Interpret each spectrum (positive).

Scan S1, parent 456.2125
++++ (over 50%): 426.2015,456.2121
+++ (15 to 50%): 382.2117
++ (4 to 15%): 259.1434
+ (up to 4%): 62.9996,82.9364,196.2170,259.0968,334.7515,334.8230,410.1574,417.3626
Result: Ion formula C24H30N3O6+; adduct and structure open. A better scan would help confirm this. (p = 0.92). Retention time: 4.9 min.
Annotated peaks: 259.1434 C15H19N2O2+ (loss of C9H11NO4) | 382.2117 C22H28N3O3+ (loss of C2H2O3) | 426.2015 C23H28N3O5+ (loss of CH2O) | 456.2121 precursor

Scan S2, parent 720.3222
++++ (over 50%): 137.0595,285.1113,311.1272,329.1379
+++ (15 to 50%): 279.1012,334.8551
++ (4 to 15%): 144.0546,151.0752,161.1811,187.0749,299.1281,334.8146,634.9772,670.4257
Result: Ion C36H50NO14+, likely [M+NH4]+ of C36H46O14; structure open. (p = 0.88). Retention time: 5.0 min.
Annotated peaks: 137.0595 C8H9O2+ | 151.0752 C9H11O2+ | 187.0749 C12H11O2+ | 279.1012 C18H15O3+ | 285.1113 C17H17O4+ | 299.1281 C18H19O4+ | 311.1272 C19H19O4+ | 329.1379 C19H21O5+

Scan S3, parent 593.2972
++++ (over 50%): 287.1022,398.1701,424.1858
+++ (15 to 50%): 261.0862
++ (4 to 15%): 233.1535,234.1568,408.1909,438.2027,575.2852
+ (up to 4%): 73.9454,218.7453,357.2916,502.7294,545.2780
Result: Best ion formula, uncertain: C32H41N4O7+. (p = 0.50). Retention time: 4.9 min.
Annotated peaks: 233.1535 C15H21O2+ | 261.0862 C13H13N2O4+ | 287.1022 C15H15N2O4+ | 398.1701 C21H24N3O5+ (loss of C11H17NO2) | 408.1909 C23H26N3O4+ (loss of C9H15NO3) | 424.1858 C23H26N3O5+ (loss of C9H15NO2) | 438.2027 C24H28N3O5+ (loss of C8H13NO2) | 575.2852 C32H39N4O6+ (loss of H2O)

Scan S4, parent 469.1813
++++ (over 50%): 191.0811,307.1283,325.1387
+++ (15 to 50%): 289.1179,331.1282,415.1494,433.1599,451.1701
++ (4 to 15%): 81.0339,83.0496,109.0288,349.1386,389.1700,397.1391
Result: Best ion formula, uncertain: C21H29N2O10+. (p = 0.85). Retention time: 4.5 min.
Annotated peaks: 81.0339 C5H5O+ | 83.0496 C5H7O+ | 109.0288 C6H5O2+ | 191.0811 C10H11N2O2+ | 289.1179 C15H17N2O4+ (loss of C6H12O6) | 307.1283 C15H19N2O5+ (loss of C6H10O5) | 325.1387 C15H21N2O6+ (loss of C6H8O4) | 331.1282 C17H19N2O5+ (loss of C4H10O5) | 349.1386 C17H21N2O6+ (loss of C4H8O4) | 389.1700 C20H25N2O6+ (loss of CH4O4) | 397.1391 C21H21N2O6+ (loss of H8O4) | 415.1494 C21H23N2O7+ (loss of 3 H2O) | 433.1599 C21H25N2O8+ (loss of 2 H2O) | 451.1701 C21H27N2O9+ (loss of H2O)

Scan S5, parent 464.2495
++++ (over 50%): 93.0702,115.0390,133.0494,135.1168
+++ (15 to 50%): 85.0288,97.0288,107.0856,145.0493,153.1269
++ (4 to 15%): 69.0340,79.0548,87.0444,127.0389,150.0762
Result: [M+NH4]+ of C21H34O10; a weak lead is CC1(C)C2C=C(COC3OC(COC4OCC(O)(CO)C4O)C(O)C(O)C3O)CC1C2 or something close to it. Class: Prenol lipids. (p = 0.51). Retention time: 5.1 min.
Ranked candidates for C21H34O10 [M+NH4]+: 0.07 CC1(C)C2CC=C(COC3OC(COC4OCC(O)(CO)C4O)C(O)C(O)C3O)C1C2 | 0.06 CC1(C)C2CC=C(COC3OC(COC4OC(CO)C(O)C4O)C(O)C(O)C3O)C1C2 | 0.06 CC1(C)C2C=C(COC3OC(COC4OCC(O)(CO)C4O)C(O)C(O)C3O)CC1C2 | 0.05 CC1(C)C2CC=C(COC3OC(COC4OCC(O)C(O)C4O)C(O)C(O)C3O)C1C2 | 0.76 not listed
Annotated peaks: 69.0340 C4H5O+ | 79.0548 C6H7+ | 85.0288 C4H5O2+ | 87.0444 C4H7O2+ | 93.0702 C7H9+ | 97.0288 C5H5O2+ | 107.0856 C8H11+ | 115.0390 C5H7O3+ | 127.0389 C6H7O3+ | 133.0494 C5H9O4+ | 135.1168 C10H15+ | 145.0493 C6H9O4+ | 150.0762 C5H12NO4+ | 153.1269 C10H17O+

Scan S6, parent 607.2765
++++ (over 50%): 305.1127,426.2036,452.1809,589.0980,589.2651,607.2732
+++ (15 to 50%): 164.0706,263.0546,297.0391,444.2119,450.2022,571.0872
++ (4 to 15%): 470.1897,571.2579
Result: Ion C32H39N4O8+, likely [M+H]+ of C32H38N4O8; structure open. A better scan would help confirm this. (p = 0.88). Retention time: 5.2 min.
Annotated peaks: 164.0706 C9H10NO2+ | 263.0546 C13H11O6+ | 297.0391 C16H9O6+ | 305.1127 C15H17N2O5+ | 426.2036 C23H28N3O5+ (loss of C9H11NO3) | 444.2119 C23H30N3O6+ (loss of C9H9NO2) | 450.2022 C25H28N3O5+ (loss of C7H11NO3) | 452.1809 C24H26N3O6+ (loss of C8H13NO2) | 571.2579 C32H35N4O6+ (loss of 2 H2O) | 589.2651 C32H37N4O7+ (loss of H2O) | 607.2732 precursor

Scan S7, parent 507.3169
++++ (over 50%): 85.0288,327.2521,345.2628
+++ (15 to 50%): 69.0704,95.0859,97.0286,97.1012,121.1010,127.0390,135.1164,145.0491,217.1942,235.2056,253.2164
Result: Best ion formula, uncertain: C25H47O10+. (p = 0.77). Retention time: 5.2 min.
Annotated peaks: 69.0704 C5H9+ | 85.0288 C4H5O2+ | 95.0859 C7H11+ | 97.0286 C5H5O2+ | 97.1012 C7H13+ | 121.1010 C9H13+ | 127.0390 C6H7O3+ | 135.1164 C10H15+ | 145.0491 C6H9O4+ | 217.1942 C16H25+ | 235.2056 C16H27O+ | 253.2164 C16H29O2+ | 327.2521 C19H35O4+ (loss of C6H12O6) | 345.2628 C19H37O5+ (loss of C6H10O5)

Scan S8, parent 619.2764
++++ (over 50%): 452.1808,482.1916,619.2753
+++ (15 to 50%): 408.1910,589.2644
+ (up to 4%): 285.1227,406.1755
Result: Ion C33H39N4O8+, likely [M+H]+ of C33H38N4O8; structure open. (p = 0.75). Retention time: 5.3 min.
Annotated peaks: 408.1910 C23H26N3O4+ | 452.1808 C24H26N3O6+ (loss of C9H13NO2) | 482.1916 C25H28N3O7+ (loss of C8H11NO) | 589.2644 C32H37N4O7+ (loss of CH2O) | 619.2753 precursor

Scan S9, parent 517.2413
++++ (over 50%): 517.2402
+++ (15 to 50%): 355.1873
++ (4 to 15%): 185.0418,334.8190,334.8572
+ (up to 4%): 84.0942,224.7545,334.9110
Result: Best ion formula, uncertain: C26H38NaO9+. (p = 0.86). Retention time: 5.1 min.
Annotated peaks: 185.0418 C6H10NaO5+ | 355.1873 C20H28NaO4+ (loss of C6H10O5) | 517.2402 precursor

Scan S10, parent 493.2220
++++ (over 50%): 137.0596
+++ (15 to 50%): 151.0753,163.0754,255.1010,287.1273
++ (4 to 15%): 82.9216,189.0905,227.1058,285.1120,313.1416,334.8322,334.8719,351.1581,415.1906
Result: Best ion formula, uncertain: C29H33O7+. (p = 0.81). Retention time: 5.2 min.
Annotated peaks: 137.0596 C8H9O2+ | 151.0753 C9H11O2+ | 163.0754 C10H11O2+ | 189.0905 C12H13O2+ | 227.1058 C15H15O2+ | 255.1010 C16H15O3+ | 285.1120 C17H17O4+ | 287.1273 C17H19O4+ | 351.1581 C22H23O4+ (loss of C7H10O3) | 415.1906 C27H27O4+ (loss of C2H6O3)

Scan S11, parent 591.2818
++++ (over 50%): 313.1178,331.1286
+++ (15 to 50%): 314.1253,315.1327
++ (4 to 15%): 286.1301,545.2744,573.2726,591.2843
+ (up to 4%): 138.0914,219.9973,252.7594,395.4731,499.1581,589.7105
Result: Ion C32H39N4O7+, likely [M+H]+ of C32H38N4O7; structure open. A better scan would help confirm this. (p = 0.86). Retention time: 5.3 min.
Annotated peaks: 286.1301 C13H20NO6+ | 313.1178 C17H17N2O4+ | 314.1253 C14H20NO7+ | 315.1327 C17H19N2O4+ | 331.1286 C17H19N2O5+ | 545.2744 C31H37N4O5+ (loss of CH2O2) | 573.2726 C32H37N4O6+ (loss of H2O) | 591.2843 precursor

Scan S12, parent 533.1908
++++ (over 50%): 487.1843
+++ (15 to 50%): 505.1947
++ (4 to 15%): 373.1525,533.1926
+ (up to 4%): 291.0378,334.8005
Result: Precursor loses CO to 505.1947, CH2O2 to 487.1843. No confident formula. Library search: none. Retention time: 5.2 min.

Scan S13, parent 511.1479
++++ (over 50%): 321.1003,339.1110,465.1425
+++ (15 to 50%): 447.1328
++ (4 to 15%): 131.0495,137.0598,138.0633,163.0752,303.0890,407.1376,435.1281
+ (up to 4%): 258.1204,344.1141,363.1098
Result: Precursor loses CH2O2 to 465.1425, CH2O2 + H2O to 447.1328. No confident formula. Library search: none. Retention time: 4.7 min.

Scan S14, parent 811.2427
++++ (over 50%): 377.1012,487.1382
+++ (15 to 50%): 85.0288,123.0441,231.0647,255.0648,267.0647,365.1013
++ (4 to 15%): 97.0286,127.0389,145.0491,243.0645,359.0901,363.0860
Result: Ion C40H43O18+, likely [M+H]+ of C40H42O18; structure open. Class: 2-arylbenzofuran flavonoids. (p = 0.83). Retention time: 4.5 min.
Ranked candidates for C40H42O18 [M+H]+: 0.20 OCC1OC(Oc2cc(O)cc(C=Cc3cc(O)c4c(c3)C(c3cc(O)cc(OC5OC(CO)C(O)C(O)C5O)c3)C(c3ccc(O)c(O)c3)O4)c2)C(O)C(O)C1O | 0.08 OCC1OC(Oc2cc(O)cc(C=Cc3ccc4c(c3)OC(c3ccc(O)c(O)c3)C(c3cc(O)cc(OC5OC(CO)C(O)C(O)C5O)c3)O4)c2)C(O)C(O)C1O | 0.72 not listed
Annotated peaks: 85.0288 C4H5O2+ | 97.0286 C5H5O2+ | 123.0441 C7H7O2+ | 127.0389 C6H7O3+ | 145.0491 C6H9O4+ | 231.0647 C13H11O4+ | 243.0645 C14H11O4+ | 255.0648 C15H11O4+ | 267.0647 C16H11O4+ | 359.0901 C22H15O5+ | 363.0860 C21H15O6+ | 365.1013 C21H17O6+ | 377.1012 C22H17O6+ | 487.1382 C28H23O8+

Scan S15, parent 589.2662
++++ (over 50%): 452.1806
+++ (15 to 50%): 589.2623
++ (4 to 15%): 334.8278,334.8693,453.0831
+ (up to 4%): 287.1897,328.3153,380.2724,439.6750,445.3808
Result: Ion C32H37N4O7+, likely [M+H]+ of C32H36N4O7; structure open. A better scan would help confirm this. (p = 0.70). Retention time: 5.4 min.
Annotated peaks: 452.1806 C24H26N3O6+ (loss of C8H11NO) | 589.2623 precursor

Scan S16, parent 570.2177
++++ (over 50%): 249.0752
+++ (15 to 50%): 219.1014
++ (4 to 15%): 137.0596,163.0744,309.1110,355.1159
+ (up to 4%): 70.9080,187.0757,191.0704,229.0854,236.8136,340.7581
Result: Ion C26H36NO13+, likely [M+NH4]+ of C26H32O13; structure open. (p = 0.79). Retention time: 4.5 min.
Annotated peaks: 137.0596 C8H9O2+ | 219.1014 C13H15O3+ | 249.0752 C13H13O5+ | 309.1110 C19H17O4+

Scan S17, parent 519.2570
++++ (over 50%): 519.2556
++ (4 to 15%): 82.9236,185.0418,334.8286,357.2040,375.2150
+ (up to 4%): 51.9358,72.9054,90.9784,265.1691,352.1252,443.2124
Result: Best ion formula, uncertain: C26H40NaO9+. (p = 0.83). Retention time: 5.3 min.
Ranked candidates for C26H40O9 [M+Na]+: 0.20 Paniculoside II, C=C1C2CC(O)C3C4(C)CCCC(C)(C(=O)OC5OC(CO)C(O)C(O)C5O)C4CCC3(C2)C1O | 0.09 CC1(C)C(=O)C=C2CCC3C(C)(C(=O)OC4OC(CO)C(O)C(O)C4O)CCCC3(C)C2CC1O | 0.04 C=C1C2CCC3(O)C4(C)CCCC(C)(C(=O)OC5OC(CO)C(O)C(O)C5O)C4CCC3(C2)C1O | 0.67 not listed
Annotated peaks: 90.9784 C3NaO2+ | 185.0418 C6H10NaO5+ | 357.2040 C20H30NaO4+ (loss of C6H10O5) | 519.2556 precursor

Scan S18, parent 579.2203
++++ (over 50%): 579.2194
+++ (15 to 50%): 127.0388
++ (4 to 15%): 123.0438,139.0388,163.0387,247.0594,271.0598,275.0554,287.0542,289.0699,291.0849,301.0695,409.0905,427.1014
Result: Best ion formula, uncertain: C30H36NaO10+. (p = 0.51). Retention time: 4.7 min.
Annotated peaks: 123.0438 C7H7O2+ | 127.0388 C6H7O3+ | 139.0388 C7H7O3+ | 163.0387 C9H7O3+ | 247.0594 C13H11O5+ | 271.0598 C15H11O5+ | 275.0554 C14H11O6+ | 291.0849 C13H16NaO6+ | 579.2194 precursor

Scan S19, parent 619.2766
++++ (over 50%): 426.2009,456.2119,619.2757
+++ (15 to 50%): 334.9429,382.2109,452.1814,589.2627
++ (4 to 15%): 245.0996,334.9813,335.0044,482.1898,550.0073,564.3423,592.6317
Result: Ion C33H39N4O8+, likely [M+H]+ of C33H38N4O8; structure open. A better scan would help confirm this. (p = 0.72). Retention time: 5.7 min.
Annotated peaks: 452.1814 C24H26N3O6+ (loss of C9H13NO2) | 456.2119 C24H30N3O6+ (loss of C9H9NO2) | 619.2757 precursor

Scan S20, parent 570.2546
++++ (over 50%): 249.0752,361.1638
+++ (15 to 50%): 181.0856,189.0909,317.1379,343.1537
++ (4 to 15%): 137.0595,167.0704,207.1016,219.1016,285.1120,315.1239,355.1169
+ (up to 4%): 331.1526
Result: [M+NH4]+ of C27H36O12; a weak lead is COc1cc(C2Oc3c(OC)cc(CCCO)cc3C2COC2OC(CO)C(O)C(O)C2O)cc(OC)c1O or something close to it. Class: 2-arylbenzofuran flavonoids. (p = 0.52). Retention time: 4.5 min.
Annotated peaks: 137.0595 C8H9O2+ | 167.0704 C9H11O3+ | 181.0856 C10H13O3+ | 189.0909 C12H13O2+ | 207.1016 C12H15O3+ | 219.1016 C13H15O3+ | 249.0752 C13H13O5+ | 285.1120 C17H17O4+ | 315.1239 C18H19O5+ | 317.1379 C18H21O5+ | 343.1537 C20H23O5+ | 361.1638 C20H25O6+

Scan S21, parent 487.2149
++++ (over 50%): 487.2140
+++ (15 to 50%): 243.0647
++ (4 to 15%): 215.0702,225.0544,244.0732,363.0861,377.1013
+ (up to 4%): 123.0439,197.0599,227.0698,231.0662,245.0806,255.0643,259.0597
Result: Ion formula C21H36NaO11+; adduct and structure open. A better scan would help confirm this. (p = 0.93). Retention time: 4.6 min.
Ranked candidates for C21H36O11 [M+Na]+: 0.10 C=CC(C)(CCC=C(C)CO)OC1OC(COC2OCC(O)C(O)C2O)C(O)C(O)C1O | 0.06 C=CC(C)(CCC=C(C)CO)OC1OC(COC2OCC(O)(CO)C2O)C(O)C(O)C1O | 0.84 not listed
Annotated peaks: 123.0439 C7H7O2+ | 197.0599 C13H9O2+ | 215.0702 C13H11O3+ | 225.0544 C14H9O3+ | 227.0698 C14H11O3+ | 231.0662 C13H11O4+ | 243.0647 C14H11O4+ | 244.0732 C14H12O4+• | 245.0806 C14H13O4+ | 259.0597 C14H11O5+ | 487.2140 precursor

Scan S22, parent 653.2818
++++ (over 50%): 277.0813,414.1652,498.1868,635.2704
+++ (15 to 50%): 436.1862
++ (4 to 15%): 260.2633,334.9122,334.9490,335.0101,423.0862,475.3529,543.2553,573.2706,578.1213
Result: Best ion formula, uncertain: C33H41N4O10+. Another ion of the same compound would help confirm this. (p = 0.53). Retention time: 5.7 min.
Annotated peaks: 277.0813 C13H13N2O5+ | 414.1652 C21H24N3O6+ | 436.1862 C24H26N3O5+ | 498.1868 C25H28N3O8+ (loss of C8H13NO2) | 635.2704 C33H39N4O9+ (loss of H2O)

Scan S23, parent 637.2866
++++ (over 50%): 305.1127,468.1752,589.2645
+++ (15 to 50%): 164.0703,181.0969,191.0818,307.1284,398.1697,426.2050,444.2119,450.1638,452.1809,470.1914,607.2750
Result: Ion C33H41N4O9+, likely [M+H]+ of C33H40N4O9; structure open. A better scan would help confirm this. (p = 0.70). Retention time: 5.2 min.
Annotated peaks: 164.0703 C9H10NO2+ | 181.0969 C9H13N2O2+ | 191.0818 C10H11N2O2+ | 305.1127 C15H17N2O5+ | 307.1284 C15H19N2O5+ | 398.1697 C21H24N3O5+ | 444.2119 C23H30N3O6+ (loss of C10H11NO3) | 450.1638 C21H26N2O9+• | 452.1809 C24H26N3O6+ (loss of C9H15NO3) | 468.1752 C24H26N3O7+ (loss of C9H15NO2) | 470.1914 C24H28N3O7+ (loss of C9H13NO2) | 589.2645 C32H37N4O7+ (loss of CH4O2) | 607.2750 C32H39N4O8+ (loss of CH2O)

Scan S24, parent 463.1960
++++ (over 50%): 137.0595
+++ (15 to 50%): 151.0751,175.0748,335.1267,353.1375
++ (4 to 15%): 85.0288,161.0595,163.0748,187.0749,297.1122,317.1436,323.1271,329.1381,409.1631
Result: Best ion formula, uncertain: C24H31O9+. (p = 0.81). Retention time: 4.6 min.
Annotated peaks: 85.0288 C4H5O2+ | 137.0595 C8H9O2+ | 151.0751 C9H11O2+ | 161.0595 C10H9O2+ | 163.0748 C10H11O2+ | 175.0748 C11H11O2+ | 187.0749 C12H11O2+ | 297.1122 C18H17O4+ (loss of C6H14O5) | 329.1381 C19H21O5+ (loss of C5H10O4) | 335.1267 C21H19O4+ (loss of C3H12O5) | 353.1375 C21H21O5+ (loss of C3H10O4) | 409.1631 C24H25O6+ (loss of 3 H2O)

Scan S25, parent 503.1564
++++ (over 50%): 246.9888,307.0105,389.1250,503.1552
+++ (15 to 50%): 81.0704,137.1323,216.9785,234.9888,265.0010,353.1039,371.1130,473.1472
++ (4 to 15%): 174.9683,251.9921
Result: Ion C25H27O11+, likely [M+H]+ of C25H26O11; structure open. A better scan would help confirm this. (p = 0.82). Retention time: 5.3 min.
Ranked candidates for C25H26O11 [M+H]+: 0.05 O=C(C=Cc1ccc(O)cc1)OC1CC(O)(C(=O)O)CC(OC(=O)CCc2ccc(O)c(O)c2)C1O (in silico) | 0.03 O=C(C=Cc1ccc(O)cc1)OC1C(O)CC(O)(C(=O)O)CC1OC(=O)CCc1ccc(O)c(O)c1 (in silico) | 0.03 O=C(C=Cc1ccc(O)cc1)OC1(C(=O)O)CC(O)C(O)C(OC(=O)CCc2ccc(O)c(O)c2)C1 (in silico) | 0.89 not listed
Annotated peaks: 81.0704 C6H9+ | 137.1323 C10H17+ | 353.1039 C20H17O6+ (loss of C5H10O5) | 371.1130 C20H19O7+ (loss of C5H8O4) | 389.1250 C20H21O8+ (loss of C5H6O3) | 473.1472 C24H25O10+ (loss of CH2O) | 503.1552 precursor

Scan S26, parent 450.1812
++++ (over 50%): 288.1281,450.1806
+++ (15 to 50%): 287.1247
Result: Best ion formula, uncertain: C21H30NaO9+. What was isolated is the M+1 isotope of that ion. Retention time: 4.7 min.

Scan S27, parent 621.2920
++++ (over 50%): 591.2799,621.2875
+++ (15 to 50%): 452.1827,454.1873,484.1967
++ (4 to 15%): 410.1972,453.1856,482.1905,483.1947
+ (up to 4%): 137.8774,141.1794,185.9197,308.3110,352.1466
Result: Ion C32H45O12+, likely [M+H]+ of C32H44O12; structure open. Class: Steroids and steroid derivatives. A better scan would help confirm this. (p = 0.82). Retention time: 5.2 min.
Ranked candidates for C32H44O12 [M+H]+: 0.07 Lanceotoxin A, CC(=O)OC12CCC3C(CCC4(C)C(c5ccc(=O)oc5)CCC34O)C1(C=O)CCC(OC(=O)C(O)C(O)C(O)C(C)O)C2 | 0.04 CC(=O)OC1C(O)C(CO)OC(OC2CCC3(C=O)C4CCC5(C)C(c6ccc(=O)oc6)CCC5(O)C4CCC3(O)C2)C1O (in silico) | 0.89 not listed
Annotated peaks: 484.1967 C23H32O11+• | 591.2799 C31H43O11+ (loss of CH2O) | 621.2875 precursor

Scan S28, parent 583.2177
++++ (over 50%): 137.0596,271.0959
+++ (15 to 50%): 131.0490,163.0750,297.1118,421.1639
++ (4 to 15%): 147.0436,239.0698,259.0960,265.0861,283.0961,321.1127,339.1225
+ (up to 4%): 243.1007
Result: Best ion formula, uncertain: C31H35O11+. (p = 0.75). Retention time: 4.9 min.
Annotated peaks: 131.0490 C9H7O+ | 137.0596 C8H9O2+ | 147.0436 C9H7O2+ | 163.0750 C10H11O2+ | 239.0698 C15H11O3+ | 259.0960 C15H15O4+ | 265.0861 C17H13O3+ | 271.0959 C16H15O4+ | 283.0961 C17H15O4+ | 297.1118 C18H17O4+ | 321.1127 C20H17O4+ | 339.1225 C20H19O5+ | 421.1639 C25H25O6+ (loss of C6H10O5)

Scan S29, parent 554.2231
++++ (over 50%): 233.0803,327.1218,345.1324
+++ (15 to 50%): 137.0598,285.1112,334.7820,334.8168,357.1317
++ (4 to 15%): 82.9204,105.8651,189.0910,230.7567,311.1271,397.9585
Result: Ion C26H36NO12+, likely [M+NH4]+ of C26H32O12; structure open. (p = 0.80). Retention time: 4.5 min.
Annotated peaks: 137.0598 C8H9O2+ | 189.0910 C12H13O2+ | 233.0803 C13H13O4+ | 285.1112 C17H17O4+ | 311.1271 C19H19O4+ | 327.1218 C19H19O5+ | 345.1324 C19H21O6+

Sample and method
Species: Larix laricina
MS platform: Orbitrap Fusion
Study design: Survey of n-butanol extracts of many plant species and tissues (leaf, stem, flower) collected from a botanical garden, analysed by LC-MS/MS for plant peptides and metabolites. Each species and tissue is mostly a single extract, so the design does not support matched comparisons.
Setting: botanical garden, adult live plants
Material: stem
Data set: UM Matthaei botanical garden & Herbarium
